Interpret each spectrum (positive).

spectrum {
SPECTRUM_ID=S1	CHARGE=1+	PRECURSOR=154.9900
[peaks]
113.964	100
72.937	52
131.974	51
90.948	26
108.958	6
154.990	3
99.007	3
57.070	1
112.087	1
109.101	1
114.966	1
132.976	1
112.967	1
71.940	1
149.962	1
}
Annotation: Reads as inorganic or metal-containing ion. It comes off at 4.2 min.

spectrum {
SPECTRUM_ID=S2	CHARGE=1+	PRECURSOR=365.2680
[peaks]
347.258	100 <C22H35O3+ (loss of H2O)>
329.247	84 <C22H33O2+ (loss of 2 H2O)>
365.271	53 <precursor>
153.052	48
95.085	19 <C7H11+>
69.070	19 <C5H9+>
107.085	18 <C8H11+>
81.070	17 <C6H9+>
93.070	17 <C7H9+>
177.127	16 <C12H17O+>
123.117	16 <C9H15+>
121.101	15 <C9H13+>
135.080	14 <C9H11O+>
301.253	14 <C21H33O+ (loss of CH2O2 + H2O)>
348.261	14
133.101	14 <C10H13+>
159.117	14 <C12H15+>
83.086	13 <C6H11+>
}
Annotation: Ion C22H37O4+, likely [M+H]+ of C22H36O4; structure open. It comes off at 4.2 min.

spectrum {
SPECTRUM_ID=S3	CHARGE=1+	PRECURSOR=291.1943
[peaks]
249.185	100 <C16H25O2+ (loss of C2H2O)>
291.194	54 <precursor>
119.085	16 <C9H11+>
93.070	14 <C7H9+>
79.054	9 <C6H7+>
67.055	8 <C5H7+>
81.070	8 <C6H9+>
147.117	8 <C11H15+>
105.070	8 <C8H9+>
91.054	7 <C7H7+>
95.085	7 <C7H11+>
250.188	6
107.085	6 <C8H11+>
145.101	6 <C11H13+>
69.070	5 <C5H9+>
133.101	5 <C10H13+>
262.224	5
55.055	5 <C4H7+>
}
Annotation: The ion is C18H27O3+. A better scan would help confirm this. It comes off at 4.2 min.

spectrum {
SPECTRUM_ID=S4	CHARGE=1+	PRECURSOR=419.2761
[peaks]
419.277	100 <precursor>
318.179	32 <C17H27NaO4+•>
147.042	27 <C7H8NaO2+>
319.187	27 <C17H28NaO4+>
237.146	5 <C12H22NaO3+>
369.240	2
401.268	2 <C23H38NaO4+ (loss of H2O)>
320.192	1
134.035	1
80.948	1
62.079	1
}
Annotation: Ion C23H40NaO5+, likely [M+Na]+ of C23H40O5; structure open. It comes off at 4.3 min.

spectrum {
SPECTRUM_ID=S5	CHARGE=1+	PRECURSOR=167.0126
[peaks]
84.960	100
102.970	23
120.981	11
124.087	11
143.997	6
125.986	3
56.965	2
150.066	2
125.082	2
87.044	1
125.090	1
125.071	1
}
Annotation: Reads as inorganic or metal-containing ion. It comes off at 4.3 min.

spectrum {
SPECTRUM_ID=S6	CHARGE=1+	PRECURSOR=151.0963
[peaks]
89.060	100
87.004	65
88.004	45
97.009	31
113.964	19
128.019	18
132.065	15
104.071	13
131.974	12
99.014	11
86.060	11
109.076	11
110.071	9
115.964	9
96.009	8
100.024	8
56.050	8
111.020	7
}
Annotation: [M+H]+ of C6H14O4; a weak lead is Triethylene glycol, OCCOCCOCCO or something close to it. Some main peaks are unassigned, so the spectrum may be mixed. It comes off at 4.3 min.

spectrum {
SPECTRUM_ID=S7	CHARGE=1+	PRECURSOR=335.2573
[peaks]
303.231	100 <C20H31O2+ (loss of CH4O)>
137.060	83 <C8H9O2+>
138.063	63
335.257	51 <precursor>
81.070	30 <C6H9+>
95.085	24 <C7H11+>
107.085	18 <C8H11+>
111.044	15 <C6H7O2+>
275.236	14 <C19H31O+ (loss of C2H4O2)>
123.081	14 <C8H11O+>
191.143	14 <C13H19O+>
121.101	13 <C9H13+>
69.070	12 <C5H9+>
67.054	12 <C5H7+>
109.101	12 <C8H13+>
119.086	12 <C9H11+>
135.080	11 <C9H11O+>
135.117	11 <C10H15+>
}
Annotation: Ion C21H35O3+, likely [M+H]+ of C21H34O3; structure open. It comes off at 4.4 min.
Candidates for C21H34O3 [M+H]+, with the chance of each: methyl 9-(3,4-dimethyl-5-pent-1-enylfuran-2-yl)nonanoate, CCCC=Cc1oc(CCCCCCCCC(=O)OC)c(C)c1C (8%); CCCc1oc(C=CCCCCCCCCC(=O)OC)c(C)c1C (in silico) (8%); none of these (84%)

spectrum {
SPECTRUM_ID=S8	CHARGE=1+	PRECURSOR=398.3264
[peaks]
73.029	100 <C3H5O2+>
89.060	96
335.259	59 <C21H35O3+ (loss of C2H9NO)>
133.086	55
341.208	48
85.029	46 <C4H5O2+>
303.232	40 <C20H31O2+ (loss of C3H13NO2)>
69.070	31 <C5H9+>
119.086	24 <C9H11+>
357.147	21
109.101	20 <C8H13+>
62.982	20
398.329	20 <precursor>
335.188	19
57.070	11 <C4H9+>
81.070	11 <C6H9+>
101.096	10 <C6H13O+>
379.314	10
}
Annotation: Best ion formula, uncertain: C23H44NO4+. It comes off at 4.4 min.

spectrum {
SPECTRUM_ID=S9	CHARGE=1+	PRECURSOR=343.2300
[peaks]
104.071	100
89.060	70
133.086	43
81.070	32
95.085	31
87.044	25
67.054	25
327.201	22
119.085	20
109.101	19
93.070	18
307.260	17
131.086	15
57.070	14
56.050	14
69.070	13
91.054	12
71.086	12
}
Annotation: Fragments with one fitting formula: 133.086 C6H13O3+, 131.086 C10H11+, 119.085 C9H11+, 109.101 C8H13+, 104.071 C4H10NO2+, 95.085 C7H11+, 93.070 C7H9+, 91.054 C7H7+, 89.060 C4H9O2+, 87.044 C4H7O2+, 81.070 C6H9+, 71.086 C5H11+, 69.070 C5H9+, 67.054 C5H7+, 57.070 C4H9+, 56.050 C3H6N+. It comes off at 4.4 min.

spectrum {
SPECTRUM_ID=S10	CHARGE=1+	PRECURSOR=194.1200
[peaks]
194.117	100 <precursor>
135.044	54 <C8H7O2+ (loss of C3H9N)>
89.060	21
58.066	18 <C3H8N+>
133.086	4
107.049	3 <C7H7O+ (loss of C4H9NO)>
136.047	3
87.044	3 <C4H7O2+>
95.049	2
111.968	2
107.070	2
73.028	1
135.117	1
129.979	1
93.070	1
112.967	1
59.073	1
149.060	1
}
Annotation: Ion C11H16NO2+, likely [M+H]+ of C11H15NO2; structure open. It comes off at 4.4 min.
Candidates for C11H15NO2 [M+H]+, with the chance of each: Butyl 4-aminobenzoate, CCCCOC(=O)c1ccc(N)cc1 (20%); pentyl pyridine-4-carboxylate, CCCCCOC(=O)c1ccncc1 (4%); none of these (76%)

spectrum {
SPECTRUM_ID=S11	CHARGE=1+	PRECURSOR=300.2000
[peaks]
89.060	100 <C4H9O2+ (piece *CCOCCO)>
133.086	58 <C6H13O3+ (piece *CCOCCOCCO)>
283.175	45 <C12H27O7+ (loss of NH3)>
177.112	15
95.085	8 <C7H11+>
67.055	8 <C5H7+>
69.070	8 <C5H9+>
131.086	7 <C10H11+>
81.070	7 <C6H9+>
107.085	7 <C8H11+>
145.101	4 <C11H13+>
83.086	4 <C6H11+>
117.070	4 <C9H9+>
282.278	4
129.070	4
87.044	4
91.054	4
121.101	4
}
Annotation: [M+NH4]+ of C12H26O7, probably Hexaethylene glycol, OCCOCCOCCOCCOCCOCCO. It comes off at 4.4 min.
Candidates for C12H26O7 [M+NH4]+, with the chance of each: Hexaethylene glycol, OCCOCCOCCOCCOCCOCCO (89%); none of these (11%)

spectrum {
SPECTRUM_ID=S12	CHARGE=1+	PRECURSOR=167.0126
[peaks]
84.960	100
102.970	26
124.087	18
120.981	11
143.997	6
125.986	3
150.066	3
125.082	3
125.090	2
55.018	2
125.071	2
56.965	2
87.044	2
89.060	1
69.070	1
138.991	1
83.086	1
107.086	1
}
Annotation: Reads as inorganic or metal-containing ion. It comes off at 4.5 min.

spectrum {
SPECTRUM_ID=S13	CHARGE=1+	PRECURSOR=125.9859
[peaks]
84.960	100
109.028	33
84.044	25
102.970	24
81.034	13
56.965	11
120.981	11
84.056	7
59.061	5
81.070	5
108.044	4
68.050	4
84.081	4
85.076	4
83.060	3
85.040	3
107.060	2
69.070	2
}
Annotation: Probably not a sample metabolite as such: calcium adduct ion, CaC3H4NO2+. It comes off at 4.5 min.

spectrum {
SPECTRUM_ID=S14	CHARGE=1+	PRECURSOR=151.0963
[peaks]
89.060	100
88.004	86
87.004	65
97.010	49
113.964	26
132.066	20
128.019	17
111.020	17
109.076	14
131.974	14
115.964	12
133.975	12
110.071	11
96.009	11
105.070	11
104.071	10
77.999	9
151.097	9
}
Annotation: [M+H]+ of C6H14O4; best candidate, uncertain: Triethylene glycol, OCCOCCOCCO. Some main peaks are unassigned, so the spectrum may be mixed. It comes off at 4.5 min.

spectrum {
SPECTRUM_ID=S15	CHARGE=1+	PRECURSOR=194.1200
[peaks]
194.117	100 <precursor>
135.044	53 <C8H7O2+ (loss of C3H9N)>
58.066	17 <C3H8N+>
89.060	16
133.086	3
87.044	2 <C4H7O2+>
167.070	2
107.049	2
95.049	2
111.968	2
136.048	1
107.070	1
73.029	1
151.097	1
59.073	1
}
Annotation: Ion C11H16NO2+, likely [M+H]+ of C11H15NO2; structure open. It comes off at 4.6 min.
Candidates for C11H15NO2 [M+H]+, with the chance of each: Butyl 4-aminobenzoate, CCCCOC(=O)c1ccc(N)cc1 (20%); pentyl pyridine-4-carboxylate, CCCCCOC(=O)c1ccncc1 (4%); none of these (76%)

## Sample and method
Source given for the study: environmental samples
MS platform: Q Exactive
Preparation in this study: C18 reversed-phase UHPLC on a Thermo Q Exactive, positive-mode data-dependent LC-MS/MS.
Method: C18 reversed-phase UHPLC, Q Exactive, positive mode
Study: EMP 500 Metabolomics
Repository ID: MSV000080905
